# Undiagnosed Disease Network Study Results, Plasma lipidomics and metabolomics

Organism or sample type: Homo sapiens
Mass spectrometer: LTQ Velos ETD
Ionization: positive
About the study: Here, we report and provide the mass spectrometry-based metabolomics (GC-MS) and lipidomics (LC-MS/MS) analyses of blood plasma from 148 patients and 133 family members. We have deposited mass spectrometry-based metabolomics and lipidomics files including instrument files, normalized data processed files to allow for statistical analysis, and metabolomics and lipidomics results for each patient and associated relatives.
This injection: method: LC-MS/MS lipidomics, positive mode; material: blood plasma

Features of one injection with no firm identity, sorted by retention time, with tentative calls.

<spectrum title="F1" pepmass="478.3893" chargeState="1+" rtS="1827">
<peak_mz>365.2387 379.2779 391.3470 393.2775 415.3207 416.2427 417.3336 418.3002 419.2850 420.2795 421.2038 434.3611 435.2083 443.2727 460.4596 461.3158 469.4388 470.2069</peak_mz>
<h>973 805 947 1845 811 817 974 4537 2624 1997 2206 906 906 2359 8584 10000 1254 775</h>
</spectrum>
Ion formula probably C29H52NO4+.

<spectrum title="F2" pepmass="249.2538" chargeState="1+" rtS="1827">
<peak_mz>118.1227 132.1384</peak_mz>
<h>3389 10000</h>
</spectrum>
Small ions: 132.1384 C7H18NO+, 118.1227 C6H16NO+. Formula: undetermined. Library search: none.

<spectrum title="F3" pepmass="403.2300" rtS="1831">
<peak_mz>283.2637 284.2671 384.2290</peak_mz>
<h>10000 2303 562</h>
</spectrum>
Ion formula probably C20H35O8+. A better scan would help confirm this. Confidence 0.59.

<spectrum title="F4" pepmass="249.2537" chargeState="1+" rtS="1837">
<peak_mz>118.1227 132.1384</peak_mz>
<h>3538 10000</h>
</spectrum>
Small ions: 132.1384 C7H18NO+, 118.1227 C6H16NO+. Formula: undetermined. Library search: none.

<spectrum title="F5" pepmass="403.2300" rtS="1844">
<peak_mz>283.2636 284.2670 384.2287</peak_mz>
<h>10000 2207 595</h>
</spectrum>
Ion formula probably C20H35O8+. A better scan would help confirm this. Confidence 0.68.

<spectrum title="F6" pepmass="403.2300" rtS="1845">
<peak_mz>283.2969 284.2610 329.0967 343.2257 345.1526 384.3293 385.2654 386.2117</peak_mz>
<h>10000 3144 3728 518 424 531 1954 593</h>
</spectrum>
Ion formula probably C20H35O8+. A better scan would help confirm this.

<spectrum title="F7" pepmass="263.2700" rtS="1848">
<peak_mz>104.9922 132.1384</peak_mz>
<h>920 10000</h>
<assignment>"" "C7H18NO+"</assignment>
</spectrum>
Ion formula probably C14H35N2O2+. Confidence 0.74.

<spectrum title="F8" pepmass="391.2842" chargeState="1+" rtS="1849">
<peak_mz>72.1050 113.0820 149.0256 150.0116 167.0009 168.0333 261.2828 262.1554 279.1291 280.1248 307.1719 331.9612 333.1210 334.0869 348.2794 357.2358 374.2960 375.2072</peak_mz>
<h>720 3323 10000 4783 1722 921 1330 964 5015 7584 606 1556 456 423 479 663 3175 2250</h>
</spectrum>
Ion formula probably C24H39O4+. Some main peaks are unassigned, so the spectrum may be mixed.

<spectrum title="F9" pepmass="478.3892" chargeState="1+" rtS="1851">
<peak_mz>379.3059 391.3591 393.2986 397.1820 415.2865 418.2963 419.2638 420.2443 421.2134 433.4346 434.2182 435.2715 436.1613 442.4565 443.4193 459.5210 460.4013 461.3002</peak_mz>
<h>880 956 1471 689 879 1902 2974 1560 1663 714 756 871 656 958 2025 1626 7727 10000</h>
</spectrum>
Ion formula probably C29H52NO4+. A better scan would help confirm this.

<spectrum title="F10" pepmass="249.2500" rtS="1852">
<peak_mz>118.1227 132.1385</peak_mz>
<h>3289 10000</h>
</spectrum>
Formula: undetermined. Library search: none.

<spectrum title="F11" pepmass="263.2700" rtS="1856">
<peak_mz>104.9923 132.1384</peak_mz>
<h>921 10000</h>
<assignment>"" "C7H18NO+"</assignment>
</spectrum>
Ion formula probably C14H35N2O2+. Confidence 0.74.

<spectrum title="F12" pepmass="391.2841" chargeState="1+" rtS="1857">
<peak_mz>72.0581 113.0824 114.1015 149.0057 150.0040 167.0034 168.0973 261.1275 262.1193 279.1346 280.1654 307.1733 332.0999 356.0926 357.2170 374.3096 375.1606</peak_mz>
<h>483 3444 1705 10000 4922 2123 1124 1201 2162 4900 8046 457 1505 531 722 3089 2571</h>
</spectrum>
Composition C24H39O4+; not identified further. A better scan would help confirm this. Some main peaks are unassigned, so the spectrum may be mixed.

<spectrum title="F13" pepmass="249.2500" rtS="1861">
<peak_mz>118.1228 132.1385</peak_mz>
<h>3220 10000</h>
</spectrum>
Formula: undetermined. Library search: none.

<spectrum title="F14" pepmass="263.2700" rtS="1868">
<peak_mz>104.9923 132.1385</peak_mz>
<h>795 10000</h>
<assignment>"" "C7H18NO+"</assignment>
</spectrum>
Ion formula probably C14H35N2O2+. Confidence 0.74.

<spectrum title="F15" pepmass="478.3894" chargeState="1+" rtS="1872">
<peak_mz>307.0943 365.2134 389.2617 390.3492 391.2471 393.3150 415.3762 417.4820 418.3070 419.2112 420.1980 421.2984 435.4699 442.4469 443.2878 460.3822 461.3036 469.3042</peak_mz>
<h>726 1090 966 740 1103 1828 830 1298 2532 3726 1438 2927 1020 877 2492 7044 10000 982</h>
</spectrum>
Ion formula probably C29H52NO4+. A better scan would help confirm this.

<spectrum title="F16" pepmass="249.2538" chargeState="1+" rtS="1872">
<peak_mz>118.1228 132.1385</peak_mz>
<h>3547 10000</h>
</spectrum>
Small ions: 132.1385 C7H18NO+, 118.1228 C6H16NO+. Formula: undetermined. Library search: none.

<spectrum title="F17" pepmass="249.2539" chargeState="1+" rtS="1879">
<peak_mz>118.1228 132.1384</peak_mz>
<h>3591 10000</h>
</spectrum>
Small ions: 132.1384 C7H18NO+, 118.1228 C6H16NO+. Formula: undetermined. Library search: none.

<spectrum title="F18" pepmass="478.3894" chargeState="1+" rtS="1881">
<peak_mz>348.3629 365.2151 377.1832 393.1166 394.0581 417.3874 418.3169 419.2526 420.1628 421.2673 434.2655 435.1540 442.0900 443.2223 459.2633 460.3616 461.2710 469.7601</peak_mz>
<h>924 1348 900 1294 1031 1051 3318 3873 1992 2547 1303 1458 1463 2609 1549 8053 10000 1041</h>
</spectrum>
Ion formula probably C29H52NO4+. A better scan would help confirm this.

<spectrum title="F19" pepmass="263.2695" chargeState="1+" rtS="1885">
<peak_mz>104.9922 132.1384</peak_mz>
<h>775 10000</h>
<assignment>"" "C7H18NO+"</assignment>
</spectrum>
Ion formula probably C14H35N2O2+. Confidence 0.74.

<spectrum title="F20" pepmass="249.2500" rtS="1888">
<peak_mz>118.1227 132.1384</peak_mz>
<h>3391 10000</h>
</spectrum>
Formula: undetermined. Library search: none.

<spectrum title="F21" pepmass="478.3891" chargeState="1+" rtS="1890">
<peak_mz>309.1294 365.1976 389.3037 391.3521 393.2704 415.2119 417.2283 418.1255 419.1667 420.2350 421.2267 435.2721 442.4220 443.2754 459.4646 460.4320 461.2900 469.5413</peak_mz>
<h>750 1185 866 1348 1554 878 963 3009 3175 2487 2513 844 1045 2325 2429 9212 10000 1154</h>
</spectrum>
Ion formula probably C29H52NO4+.

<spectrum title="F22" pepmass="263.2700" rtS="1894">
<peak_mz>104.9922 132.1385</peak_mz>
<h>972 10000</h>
<assignment>"" "C7H18NO+"</assignment>
</spectrum>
Ion formula probably C14H35N2O2+. Confidence 0.74.

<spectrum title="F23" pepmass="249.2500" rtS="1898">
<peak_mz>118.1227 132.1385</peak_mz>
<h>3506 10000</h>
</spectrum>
Formula: undetermined. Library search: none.

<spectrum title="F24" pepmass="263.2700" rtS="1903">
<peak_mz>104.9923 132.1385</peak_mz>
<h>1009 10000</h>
<assignment>"" "C7H18NO+"</assignment>
</spectrum>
Ion formula probably C14H35N2O2+. Confidence 0.74.

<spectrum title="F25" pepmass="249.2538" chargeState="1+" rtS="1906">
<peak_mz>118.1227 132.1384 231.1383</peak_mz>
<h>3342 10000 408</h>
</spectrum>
Small ions: 132.1384 C7H18NO+, 118.1227 C6H16NO+. Formula: undetermined. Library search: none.
